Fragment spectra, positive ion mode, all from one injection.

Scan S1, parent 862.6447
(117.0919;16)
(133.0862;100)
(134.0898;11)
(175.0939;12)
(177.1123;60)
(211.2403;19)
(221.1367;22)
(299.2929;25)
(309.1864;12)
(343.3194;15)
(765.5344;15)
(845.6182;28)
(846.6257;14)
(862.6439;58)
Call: [M+NH4]+ of C43H88O15; a weak lead is CCCCCCCCCCCCCCCOCCOCCOCCOCCOCCOCCOCCOCCOCCOCCOCCOCCOCCOCCO or something close to it. Eluted at 586 s.
Candidates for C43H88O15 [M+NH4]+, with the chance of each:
- CCCCCCCCCCCCCCCOCCOCCOCCOCCOCCOCCOCCOCCOCCOCCOCCOCCOCCOCCO 29%
- other 71%
Assigned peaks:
- 117.0919 C6H13O2+
- 133.0862 C6H13O3+
- 211.2403 C15H31+
- 221.1367 C10H21O5+
- 299.2929 C19H39O2+
- 309.1864 C21H25O2+
- 343.3194 C21H43O3+
- 845.6182 C43H89O15+ (NH3 lost)
- 862.6439 C43H92NO15+ precursor

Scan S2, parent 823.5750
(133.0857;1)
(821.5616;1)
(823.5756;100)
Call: Ion formula probably C41H84NaO14+. Another ion of the same compound would help confirm this. Eluted at 587 s.

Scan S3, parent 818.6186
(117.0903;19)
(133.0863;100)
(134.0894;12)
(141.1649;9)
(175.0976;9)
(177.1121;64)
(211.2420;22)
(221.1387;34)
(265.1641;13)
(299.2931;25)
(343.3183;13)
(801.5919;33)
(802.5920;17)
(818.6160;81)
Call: [M+NH4]+ of C41H84O14; a weak lead is CCCCCCCCCCCCCCCOCCOCCOCCOCCOCCOCCOCCOCCOCCOCCOCCOCCOCCO or something close to it. Class: Organooxygen compounds. Eluted at 588 s.
Candidates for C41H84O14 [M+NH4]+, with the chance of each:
- CCCCCCCCCCCCCCCOCCOCCOCCOCCOCCOCCOCCOCCOCCOCCOCCOCCOCCO 38%
- other 62%
Assigned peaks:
- 117.0903 C6H13O2+
- 133.0863 C6H13O3+
- 141.1649 C10H21+
- 175.0976 C8H15O4+
- 211.2420 C15H31+
- 221.1387 C10H21O5+
- 265.1641 C12H25O6+
- 299.2931 C19H39O2+
- 343.3183 C21H43O3+
- 801.5919 C41H85O14+ (NH3 lost)
- 802.5920 C40H84NO14+ (CH4 lost)
- 818.6160 C41H88NO14+ precursor

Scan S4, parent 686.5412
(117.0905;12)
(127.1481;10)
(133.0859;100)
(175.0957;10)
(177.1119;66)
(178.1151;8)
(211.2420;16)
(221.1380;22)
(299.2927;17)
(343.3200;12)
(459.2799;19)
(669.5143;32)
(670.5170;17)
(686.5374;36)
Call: Ion C35H76NO11+, likely [M+NH4]+ of C35H72O11; structure open. A better scan would help confirm this. Eluted at 594 s.
Candidates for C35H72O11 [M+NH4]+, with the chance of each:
- CCCCCCCCCCCCCCCOCCOCCOCCOCCOCCOCCOCCOCCOCCOCCO 33%
- other 67%
Assigned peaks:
- 117.0905 C6H13O2+
- 127.1481 C9H19+
- 133.0859 C6H13O3+
- 175.0957 C8H15O4+
- 211.2420 C15H31+
- 221.1380 C10H21O5+
- 299.2927 C19H39O2+
- 343.3200 C21H43O3+
- 459.2799 C20H43O11+
- 669.5143 C35H73O11+ (NH3 lost)
- 670.5170 C34H72NO11+ (CH4 lost)
- 686.5374 C35H76NO11+ precursor

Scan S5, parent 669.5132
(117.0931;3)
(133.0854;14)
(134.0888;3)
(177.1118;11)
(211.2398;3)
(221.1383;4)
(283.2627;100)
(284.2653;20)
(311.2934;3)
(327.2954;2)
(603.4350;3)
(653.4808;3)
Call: Ion formula probably C35H73O11+. Another ion of the same compound would help confirm this. Eluted at 595 s.
Assigned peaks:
- 133.0854 C6H13O3+
- 221.1383 C10H21O5+
- 283.2627 C18H35O2+

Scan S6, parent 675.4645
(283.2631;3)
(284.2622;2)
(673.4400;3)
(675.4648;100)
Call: The ion is C34H68NaO11+. Another ion of the same compound would help confirm this. Eluted at 596 s.

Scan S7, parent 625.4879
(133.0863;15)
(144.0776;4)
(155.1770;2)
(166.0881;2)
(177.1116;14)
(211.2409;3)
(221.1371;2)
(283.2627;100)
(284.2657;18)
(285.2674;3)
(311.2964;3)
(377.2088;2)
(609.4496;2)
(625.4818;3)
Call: [M+H]+ of C33H68O10; a weak lead is CCCCCCCCCCCCCCCOCCOCCOCCOCCOCCOCCOCCOCCOCCO or something close to it. Eluted at 596 s.
Candidates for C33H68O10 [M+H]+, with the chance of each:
- CCCCCCCCCCCCCCCOCCOCCOCCOCCOCCOCCOCCOCCOCCO 55%
- other 45%
Assigned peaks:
- 133.0863 C6H13O3+
- 283.2627 C18H35O2+
- 625.4818 C33H69O10+ precursor

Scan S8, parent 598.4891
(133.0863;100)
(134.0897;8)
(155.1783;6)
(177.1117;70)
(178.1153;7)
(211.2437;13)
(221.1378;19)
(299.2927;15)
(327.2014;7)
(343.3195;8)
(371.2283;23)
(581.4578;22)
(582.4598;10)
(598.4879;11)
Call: [M+NH4]+ of C31H64O9; a weak lead is CCCCCCCCCCCCCCCOCCOCCOCCOCCOCCOCCOCCOCCO or something close to it. Eluted at 599 s.
Candidates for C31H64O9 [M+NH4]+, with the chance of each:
- CCCCCCCCCCCCCCCOCCOCCOCCOCCOCCOCCOCCOCCO 41%
- other 59%
Assigned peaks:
- 155.1783 C11H23+
- 211.2437 C15H31+
- 299.2927 C19H39O2+
- 327.2014 C14H31O8+
- 371.2283 C16H35O9+
- 581.4578 C31H65O9+ (NH3 lost)
- 598.4879 C31H68NO9+ precursor

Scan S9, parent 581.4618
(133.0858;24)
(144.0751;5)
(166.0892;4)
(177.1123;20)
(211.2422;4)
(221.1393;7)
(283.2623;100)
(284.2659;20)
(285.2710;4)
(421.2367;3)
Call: [M+H]+ of C31H64O9; a weak lead is CCCCCCCCCCCCCCCOCCOCCOCCOCCOCCOCCOCCOCCO or something close to it. Eluted at 599 s.
Candidates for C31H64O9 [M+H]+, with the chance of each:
- CCCCCCCCCCCCCCCOCCOCCOCCOCCOCCOCCOCCOCCO 56%
- other 44%
Assigned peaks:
- 283.2623 C18H35O2+

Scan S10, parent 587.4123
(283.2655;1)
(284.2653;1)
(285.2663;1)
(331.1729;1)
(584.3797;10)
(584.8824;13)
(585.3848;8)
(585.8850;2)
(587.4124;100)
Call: The ion is C30H60NaO9+. Another ion of the same compound would help confirm this. Eluted at 599 s.

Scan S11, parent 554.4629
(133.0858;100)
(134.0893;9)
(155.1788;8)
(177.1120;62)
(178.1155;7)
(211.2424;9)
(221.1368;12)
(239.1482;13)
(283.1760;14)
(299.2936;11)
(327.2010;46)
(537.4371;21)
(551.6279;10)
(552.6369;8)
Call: [M+NH4]+ of C29H60O8; a weak lead is CCCCCCCCCCCCCCCOCCOCCOCCOCCOCCOCCOCCO or something close to it. Class: Organooxygen compounds. Eluted at 600 s.
Candidates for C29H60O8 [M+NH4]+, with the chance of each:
- CCCCCCCCCCCCCCCOCCOCCOCCOCCOCCOCCOCCO 54%
- other 46%
Assigned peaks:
- 155.1788 C11H23+
- 211.2424 C15H31+
- 239.1482 C10H23O6+
- 283.1760 C12H27O7+
- 299.2936 C19H39O2+
- 327.2010 C14H31O8+
- 537.4371 C29H61O8+ (NH3 lost)

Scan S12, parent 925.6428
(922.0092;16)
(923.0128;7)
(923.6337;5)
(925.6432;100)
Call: Ion formula probably C46H94NaO16+. Another ion of the same compound would help confirm this. Eluted at 611 s.

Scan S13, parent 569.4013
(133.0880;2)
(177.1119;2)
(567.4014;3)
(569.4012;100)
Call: Ion formula probably C30H58NaO8+. Another ion of the same compound would help confirm this. Eluted at 611 s.

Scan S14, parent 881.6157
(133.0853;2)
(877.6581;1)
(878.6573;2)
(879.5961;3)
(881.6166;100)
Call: Ion formula probably C44H90NaO15+. Another ion of the same compound would help confirm this. Eluted at 612 s.

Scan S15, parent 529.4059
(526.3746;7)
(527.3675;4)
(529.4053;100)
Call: Ion formula probably C28H58NaO7+. Another ion of the same compound would help confirm this. Eluted at 613 s.

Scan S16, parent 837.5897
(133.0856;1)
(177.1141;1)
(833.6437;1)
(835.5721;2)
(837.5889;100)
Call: Ion formula probably C42H86NaO14+. Another ion of the same compound would help confirm this. Eluted at 614 s.

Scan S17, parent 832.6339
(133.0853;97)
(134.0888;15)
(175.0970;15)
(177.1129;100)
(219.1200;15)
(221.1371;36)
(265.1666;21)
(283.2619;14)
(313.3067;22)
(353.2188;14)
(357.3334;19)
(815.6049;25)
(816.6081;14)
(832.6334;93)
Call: Ion formula probably C42H90NO14+. Eluted at 614 s.
Assigned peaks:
- 133.0853 C6H13O3+
- 175.0970 C8H15O4+
- 219.1200 C10H19O5+
- 221.1371 C10H21O5+
- 283.2619 C18H35O2+
- 313.3067 C20H41O2+
- 353.2188 C16H33O8+
- 357.3334 C22H45O3+
- 815.6049 C42H87O14+ (NH3 lost)
- 816.6081 C41H86NO14+ (CH4 lost)
- 832.6334 C42H90NO14+ precursor

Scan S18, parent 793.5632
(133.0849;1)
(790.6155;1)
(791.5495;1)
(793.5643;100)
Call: The ion is C40H82NaO13+. Another ion of the same compound would help confirm this. Eluted at 617 s.

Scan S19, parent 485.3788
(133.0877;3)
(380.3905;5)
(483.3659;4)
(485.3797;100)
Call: The ion is C26H54NaO6+. Another ion of the same compound would help confirm this. Eluted at 619 s.

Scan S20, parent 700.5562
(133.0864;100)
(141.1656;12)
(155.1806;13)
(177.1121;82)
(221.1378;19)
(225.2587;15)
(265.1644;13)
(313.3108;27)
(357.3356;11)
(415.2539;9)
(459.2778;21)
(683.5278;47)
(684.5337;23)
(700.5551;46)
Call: [M+NH4]+ of C36H74O11; a weak lead is CCCCCCCCCCCCCCCCOCCOCCOCCOCCOCCOCCOCCOCCOCCOCCO or something close to it. A better scan would help confirm this. Eluted at 621 s.
Candidates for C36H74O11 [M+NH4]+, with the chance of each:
- CCCCCCCCCCCCCCCCOCCOCCOCCOCCOCCOCCOCCOCCOCCOCCO 35%
- other 65%
Assigned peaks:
- 133.0864 C6H13O3+
- 141.1656 C10H21+
- 155.1806 C11H23+
- 221.1378 C10H21O5+
- 225.2587 C16H33+
- 265.1644 C12H25O6+
- 313.3108 C20H41O2+
- 357.3356 C22H45O3+
- 415.2539 C18H39O10+
- 459.2778 C20H43O11+
- 683.5278 C36H75O11+ (NH3 lost)
- 700.5551 C36H78NO11+ precursor

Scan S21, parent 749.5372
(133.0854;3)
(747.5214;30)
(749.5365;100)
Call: The ion is C38H78NaO12+. Another ion of the same compound would help confirm this. Eluted at 622 s.

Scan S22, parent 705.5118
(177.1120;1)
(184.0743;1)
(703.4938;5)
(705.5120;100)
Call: The ion is C36H74NaO11+. Another ion of the same compound would help confirm this. Eluted at 623 s.

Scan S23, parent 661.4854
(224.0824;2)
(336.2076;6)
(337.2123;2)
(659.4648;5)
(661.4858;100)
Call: The ion is C34H70NaO10+. Another ion of the same compound would help confirm this. Eluted at 626 s.

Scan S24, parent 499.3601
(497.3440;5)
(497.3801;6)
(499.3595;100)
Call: Ion formula probably C26H52NaO7+. A better scan would help confirm this. Eluted at 626 s.

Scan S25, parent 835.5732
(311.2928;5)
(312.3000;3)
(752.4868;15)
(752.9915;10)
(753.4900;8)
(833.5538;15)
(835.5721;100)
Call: Ion C42H84NaO14+, likely [M+Na]+ of C42H84O14; structure open. Eluted at 639 s.
Candidates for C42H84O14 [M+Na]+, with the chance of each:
- CCCCCCCCCCCCCCCCCC(=O)OCCOCCOCCOCCOCCOCCOCCOCCOCCOCCOCCOCCO 51%
- other 49%
Assigned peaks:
- 311.2928 C20H39O2+
- 835.5721 C42H84NaO14+ precursor

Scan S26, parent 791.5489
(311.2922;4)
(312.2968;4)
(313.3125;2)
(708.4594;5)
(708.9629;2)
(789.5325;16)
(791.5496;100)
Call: The ion is C40H80NaO13+. Another ion of the same compound would help confirm this. Eluted at 641 s.

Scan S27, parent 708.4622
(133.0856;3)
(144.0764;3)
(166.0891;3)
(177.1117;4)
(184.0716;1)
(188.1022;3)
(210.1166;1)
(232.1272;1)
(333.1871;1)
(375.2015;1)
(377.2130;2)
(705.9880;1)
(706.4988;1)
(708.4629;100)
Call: Ranked ion formulas (unconfirmed): C39H67NO8P+ 0.10. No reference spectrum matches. Eluted at 642 s.

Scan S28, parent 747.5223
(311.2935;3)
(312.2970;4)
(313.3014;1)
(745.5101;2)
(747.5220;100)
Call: Ion C38H76NaO12+, likely [M+Na]+ of C38H76O12; structure open. Eluted at 642 s.

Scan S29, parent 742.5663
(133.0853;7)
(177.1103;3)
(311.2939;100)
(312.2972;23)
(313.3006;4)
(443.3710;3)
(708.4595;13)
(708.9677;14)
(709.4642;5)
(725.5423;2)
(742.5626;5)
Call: [M+NH4]+ of C38H76O12; a weak lead is CCCCCCCCCCCCCCCCCC(=O)OCCOCCOCCOCCOCCOCCOCCOCCOCCOCCO or something close to it. Class: Fatty Acyls. Eluted at 643 s.
Candidates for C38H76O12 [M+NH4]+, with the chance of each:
- CCCCCCCCCCCCCCCCCC(=O)OCCOCCOCCOCCOCCOCCOCCOCCOCCOCCO 67%
- other 33%
Assigned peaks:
- 133.0853 C6H13O3+
- 311.2939 C20H39O2+
- 742.5626 C38H80NO12+ precursor

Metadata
Study organism: Homo sapiens
Instrument: maXis
This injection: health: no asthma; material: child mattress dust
Project: Mattress Dust
